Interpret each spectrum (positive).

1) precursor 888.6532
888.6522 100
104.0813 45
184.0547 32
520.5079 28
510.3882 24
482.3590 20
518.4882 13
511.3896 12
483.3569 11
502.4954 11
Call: Small ions: 104.0813 C3H10N3O+. Formula: undetermined. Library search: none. Retention 6.0 min.

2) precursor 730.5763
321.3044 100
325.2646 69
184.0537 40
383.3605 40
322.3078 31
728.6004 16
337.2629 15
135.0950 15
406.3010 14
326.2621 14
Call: Formula: undetermined. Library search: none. Retention 9.5 min.

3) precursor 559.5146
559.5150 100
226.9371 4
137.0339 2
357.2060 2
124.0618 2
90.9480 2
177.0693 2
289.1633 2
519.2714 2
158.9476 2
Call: Likely inorganic or metal-containing ion. This scan alone may not settle the call. Retention 11.7 min.

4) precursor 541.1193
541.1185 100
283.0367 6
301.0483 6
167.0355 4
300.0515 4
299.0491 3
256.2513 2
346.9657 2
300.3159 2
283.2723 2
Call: Formula candidates: C17H26N4O14P+ 0.13. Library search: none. Retention 10.3 min.

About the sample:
MS platform: maXis
This injection: run type: blank; method: C18 reverse phase, ESI positive, maXis
Data set: Sarcophyton coral samples from Palau
Tags: coral
